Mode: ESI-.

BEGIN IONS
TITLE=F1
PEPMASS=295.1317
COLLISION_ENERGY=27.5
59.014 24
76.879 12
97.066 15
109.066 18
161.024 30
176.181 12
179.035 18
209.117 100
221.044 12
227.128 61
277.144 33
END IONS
By mass alone: 109.066 C7H9O-, 97.066 C6H9O-, 59.014 C2H3O2-.

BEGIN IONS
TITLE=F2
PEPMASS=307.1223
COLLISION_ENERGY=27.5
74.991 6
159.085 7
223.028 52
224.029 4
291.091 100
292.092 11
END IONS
Tentative formulas, best first: C13H23O6S- 0.90; C16H20ClN2O2- 0.09. The first would be C13H24O6S as [M-H]-. Assuming C13H23O6S-: fragments: 291.091 C12H19O6S-, 223.028 C7H11O6S-, 159.085 C8H15OS-, 74.991 C2H3OS-.

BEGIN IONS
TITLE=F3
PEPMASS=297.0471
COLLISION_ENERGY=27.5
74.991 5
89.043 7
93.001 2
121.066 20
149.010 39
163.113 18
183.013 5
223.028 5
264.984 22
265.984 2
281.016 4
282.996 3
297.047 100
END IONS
Unknown.

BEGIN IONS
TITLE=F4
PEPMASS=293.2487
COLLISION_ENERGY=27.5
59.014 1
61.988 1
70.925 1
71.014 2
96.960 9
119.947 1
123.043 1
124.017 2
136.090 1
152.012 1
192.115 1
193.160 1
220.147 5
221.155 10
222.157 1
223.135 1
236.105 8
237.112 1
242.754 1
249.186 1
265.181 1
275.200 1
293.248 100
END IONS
By mass alone: 71.014 C3H3O2-, 59.014 C2H3O2-.

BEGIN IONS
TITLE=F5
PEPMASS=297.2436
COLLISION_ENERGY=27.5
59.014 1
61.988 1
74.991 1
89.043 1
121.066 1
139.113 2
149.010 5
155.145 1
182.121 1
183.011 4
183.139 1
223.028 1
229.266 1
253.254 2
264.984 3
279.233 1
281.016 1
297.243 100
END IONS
Composition C18H33O3-; not identified further.

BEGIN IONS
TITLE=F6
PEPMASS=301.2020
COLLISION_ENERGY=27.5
57.035 2 C3H5O-
113.097 1 C7H13O-
125.097 2 C8H13O-
164.012 2
221.191 30 C15H25O-
222.194 2
239.201 4 C15H27O2-
257.212 1
265.181 19 C16H25O3-
283.192 18 C16H27O4-
284.196 2
301.202 100 C16H29O5- precursor
END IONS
[M-H]- of C16H30O5; a weak lead is xi-8-Hydroxyhexadecanedioic acid, O=C(O)CCCCCCCC(O)CCCCCCC(=O)O or something close to it. Class: Fatty Acyls. Estimated probability 0.51.
Structure candidates for C16H30O5 [M-H]-, most likely first: xi-8-Hydroxyhexadecanedioic acid, O=C(O)CCCCCCCC(O)CCCCCCC(=O)O: 34%; xi-7-Hydroxyhexadecanedioic acid, O=C(O)CCCCCCCCC(O)CCCCCC(=O)O: 8%; 5-hydroxyhexadecanedioic acid, O=C(O)CCCCCCCCCCC(O)CCCC(=O)O: 5%; none of these: 53%

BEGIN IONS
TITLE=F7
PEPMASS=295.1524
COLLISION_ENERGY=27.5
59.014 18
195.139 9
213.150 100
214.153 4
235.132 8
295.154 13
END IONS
By mass alone: 59.014 C2H3O2-. Tentative formulas, best first: C14H22F3O3- 0.24.

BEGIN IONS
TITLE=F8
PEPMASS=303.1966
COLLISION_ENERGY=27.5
59.014 6 C2H3O2-
61.988 3
69.034 4 C4H5O-
71.050 3 C4H7O-
83.050 9 C5H7O-
97.066 18 C6H9O-
99.082 4 C6H11O-
120.147 3
123.081 7 C8H11O-
125.098 8 C8H13O-
151.113 4 C10H15O-
203.084 3
205.123 3 C13H17O2-
218.997 3
241.197 4 C18H25-
259.173 3
259.206 7 C18H27O-
275.201 14
285.186 23
303.197 100 C19H27O3- precursor
END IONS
Composition C19H27O3-; not identified further. Estimated probability 1.00.

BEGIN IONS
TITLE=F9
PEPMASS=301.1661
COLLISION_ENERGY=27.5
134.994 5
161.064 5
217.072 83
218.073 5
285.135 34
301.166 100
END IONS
Tentative formulas, best first: C15H25O6- 0.77. The first would be C15H26O6 as [M-H]-. Assuming C15H25O6-: peaks explained: 285.135 C14H21O6-, 217.072 C9H13O6-, 134.994 C3H3O6-.

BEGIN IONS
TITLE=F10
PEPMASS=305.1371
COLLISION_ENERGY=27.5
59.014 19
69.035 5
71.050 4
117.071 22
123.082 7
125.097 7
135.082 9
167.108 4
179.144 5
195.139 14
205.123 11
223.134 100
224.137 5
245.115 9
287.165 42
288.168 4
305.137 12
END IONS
By mass alone: 135.082 C9H11O-, 125.097 C8H13O-, 123.082 C8H11O-, 117.071 C9H9-, 59.014 C2H3O2-.

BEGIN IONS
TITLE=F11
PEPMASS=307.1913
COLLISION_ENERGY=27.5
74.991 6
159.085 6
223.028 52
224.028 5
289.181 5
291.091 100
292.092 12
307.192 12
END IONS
Composition C18H27O4-; not identified further. Much of the strong signal is not assigned to this ion.

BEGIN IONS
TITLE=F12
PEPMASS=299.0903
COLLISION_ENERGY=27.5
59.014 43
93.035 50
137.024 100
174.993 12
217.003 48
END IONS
By mass alone: 93.035 C6H5O-, 59.014 C2H3O2-.

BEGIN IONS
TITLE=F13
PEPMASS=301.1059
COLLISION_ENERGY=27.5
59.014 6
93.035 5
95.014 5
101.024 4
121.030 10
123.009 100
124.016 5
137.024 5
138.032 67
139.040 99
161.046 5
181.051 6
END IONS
Tentative formulas, best first: C10H22O8P- 0.68. Assuming C10H22O8P-: main product ions: 181.051 C9H9O4-, 161.046 C6H9O5-, 139.040 C7H7O3-, 137.024 C7H5O3-, 121.030 C7H5O2-, 101.024 C4H5O3-, 95.014 C5H3O2-, 93.035 C6H5O-, 59.014 C2H3O2-.

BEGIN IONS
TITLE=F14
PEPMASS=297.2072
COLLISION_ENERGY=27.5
57.034 1 C3H5O-
59.014 5 C2H3O2-
83.050 1 C5H7O-
85.066 3 C5H9O-
97.066 2 C6H9O-
99.082 4 C6H11O-
115.076 8 C6H11O2-
167.108 1 C10H15O2-
169.124 5 C10H17O2-
171.103 1 C9H15O3-
181.123 5 C11H17O2-
183.139 3 C11H19O2-
193.123 3 C12H17O2-
197.118 16 C11H17O3-
199.134 6 C11H19O3-
211.134 24 C12H19O3-
212.137 1
261.186 2 C17H25O2-
279.197 19 C17H27O3-
280.201 2
297.207 100 C17H29O4- precursor
END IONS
Tentatively the lipid FA 17:2;O2 (C17H30O4, [M-H]-). Estimated probability 0.65.

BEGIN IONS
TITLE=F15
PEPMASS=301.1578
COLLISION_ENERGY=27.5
53.895 9
59.014 16 C2H3O2-
61.988 17
151.003 13
167.108 14 C10H15O2-
257.046 9
265.181 100 C16H25O3-
END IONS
Tentative composition C16H26ClO3-. Estimated probability 0.83.

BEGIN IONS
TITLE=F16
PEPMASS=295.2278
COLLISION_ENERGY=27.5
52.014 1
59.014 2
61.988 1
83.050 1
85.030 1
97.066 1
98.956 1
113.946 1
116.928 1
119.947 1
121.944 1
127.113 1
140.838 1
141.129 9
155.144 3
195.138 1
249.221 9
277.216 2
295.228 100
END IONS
By mass alone: 141.129 C9H17O-, 127.113 C8H15O-, 97.066 C6H9O-, 83.050 C5H7O-, 59.014 C2H3O2-.
